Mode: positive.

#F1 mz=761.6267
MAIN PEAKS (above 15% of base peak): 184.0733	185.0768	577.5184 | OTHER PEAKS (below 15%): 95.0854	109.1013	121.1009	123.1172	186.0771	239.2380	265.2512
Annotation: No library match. No formula scored well. By mass alone: 109.1013 C8H13+, 95.0854 C7H11+. Observed at 50.7 min.

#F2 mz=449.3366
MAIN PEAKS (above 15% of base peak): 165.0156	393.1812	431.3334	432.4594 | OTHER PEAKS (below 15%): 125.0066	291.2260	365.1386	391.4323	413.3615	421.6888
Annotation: Ion formula probably C26H45N2O4+. Much of the strong signal is not assigned to this ion. Observed at 39.5 min.

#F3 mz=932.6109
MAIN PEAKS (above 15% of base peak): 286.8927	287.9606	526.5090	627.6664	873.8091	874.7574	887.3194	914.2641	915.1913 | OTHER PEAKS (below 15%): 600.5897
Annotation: Ion formula probably C49H89NO13P+. What was isolated is the M+2 isotope of that ion. Observed at 50.5 min.

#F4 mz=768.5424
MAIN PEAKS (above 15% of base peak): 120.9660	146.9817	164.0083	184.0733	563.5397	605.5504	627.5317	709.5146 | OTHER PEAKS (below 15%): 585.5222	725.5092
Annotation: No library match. No formula scored well. Observed at 59.3 min.

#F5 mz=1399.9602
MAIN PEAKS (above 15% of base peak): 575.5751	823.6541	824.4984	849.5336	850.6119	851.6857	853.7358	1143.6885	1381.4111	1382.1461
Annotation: Ion formula probably C75H142NaO17P2+. Much of the strong signal is not assigned to this ion. Observed at 64.9 min.

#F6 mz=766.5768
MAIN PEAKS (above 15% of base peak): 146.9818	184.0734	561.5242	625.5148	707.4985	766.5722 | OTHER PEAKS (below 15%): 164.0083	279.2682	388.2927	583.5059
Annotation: Ion formula probably C44H81NO7P+. A better scan would help confirm this. (p = 0.59). Observed at 57.4 min.
Fragment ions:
- 184.0734: C5H15NO4P+
- 279.2682: C19H35O+
- 561.5242: C37H69O3+
- 583.5059: C39H67O3+ (C5H14NO4P lost)
- 625.5148: C34H74O7P+ (C10H7N lost)
- 707.4985: C41H72O7P+ (C3H9N lost)
- 766.5722: C44H81NO7P+ precursor

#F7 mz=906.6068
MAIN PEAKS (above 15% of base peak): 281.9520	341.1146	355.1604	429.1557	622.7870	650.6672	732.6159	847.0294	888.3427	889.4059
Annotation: Ion formula probably C47H89NO13P+. A better scan would help confirm this. Observed at 52.5 min.

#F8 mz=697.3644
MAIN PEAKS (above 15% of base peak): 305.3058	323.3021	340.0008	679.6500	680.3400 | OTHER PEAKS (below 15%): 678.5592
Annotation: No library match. Candidate ion formulas, none certain: C36H54N2NaO10+ (score 0.25, explains 73%). Losses from the precursor: NH3 to 680.3400. Observed at 59.3 min.

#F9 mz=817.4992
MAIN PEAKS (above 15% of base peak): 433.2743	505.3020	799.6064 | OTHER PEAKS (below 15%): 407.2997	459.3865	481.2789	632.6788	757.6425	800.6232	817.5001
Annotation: Ion formula probably C44H75NaO10P+. A better scan would help confirm this. Observed at 40.1 min.

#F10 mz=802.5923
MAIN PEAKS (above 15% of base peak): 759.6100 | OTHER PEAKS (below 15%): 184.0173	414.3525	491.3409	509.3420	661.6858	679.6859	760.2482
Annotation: Ion formula probably C44H85NO9P+. A better scan would help confirm this. Much of the strong signal is not assigned to this ion. Observed at 60.3 min.

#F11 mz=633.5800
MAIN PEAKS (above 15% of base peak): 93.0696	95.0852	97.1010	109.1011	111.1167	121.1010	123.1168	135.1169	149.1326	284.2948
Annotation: Ion formula probably C41H77O4+. (p = 0.81). Observed at 62.0 min.
Fragment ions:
- 93.0696: C7H9+
- 95.0852: C7H11+
- 97.1010: C7H13+
- 109.1011: C8H13+
- 111.1167: C8H15+
- 121.1010: C9H13+
- 123.1168: C9H15+
- 135.1169: C10H15+
- 149.1326: C11H17+

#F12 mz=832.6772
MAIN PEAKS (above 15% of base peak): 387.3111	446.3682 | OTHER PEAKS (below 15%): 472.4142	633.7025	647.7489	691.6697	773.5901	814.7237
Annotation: Ion formula probably C47H95NO8P+. (p = 0.59). Observed at 61.6 min.
Fragment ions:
- 387.3111: C22H43O5+

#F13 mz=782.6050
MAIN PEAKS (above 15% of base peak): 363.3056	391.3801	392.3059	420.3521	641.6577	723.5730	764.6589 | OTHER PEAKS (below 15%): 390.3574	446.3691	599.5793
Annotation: C45H85NO7P+; most likely C45H86NO8P as [M+H-H2O]+. No structure assigned. (p = 0.71). Observed at 62.3 min.
Fragment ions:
- 363.3056: C27H39+

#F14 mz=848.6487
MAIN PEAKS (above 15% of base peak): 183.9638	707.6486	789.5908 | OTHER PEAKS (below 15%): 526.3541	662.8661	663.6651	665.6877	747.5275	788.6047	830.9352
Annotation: Likely the lipid PC O-40:3 (C48H92NO7P, [M+Na]+). Another ion of the same compound would help confirm this. (p = 0.74). Observed at 61.6 min.
Fragment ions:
- 183.9638: C2H3NO7P+
- 663.6651: C44H87O3+ (C4H5NNaO4P lost)
- 707.6486: C45H88O3P+ (C3H4NNaO4 lost)
- 747.5275: C42H77NaO7P+ (C6H15N lost)

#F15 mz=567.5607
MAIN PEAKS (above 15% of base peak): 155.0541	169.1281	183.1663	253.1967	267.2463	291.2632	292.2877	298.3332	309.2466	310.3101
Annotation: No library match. No formula scored well. Observed at 65.4 min.

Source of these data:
Species: Homo sapiens
Acquired on: LTQ Orbitrap Velos
Method: lipidomics, positive mode
Treatment: MERS-CoV delta4b mutant infection
Material: Calu-3 2B4 cells
Time: 0 hours
Title: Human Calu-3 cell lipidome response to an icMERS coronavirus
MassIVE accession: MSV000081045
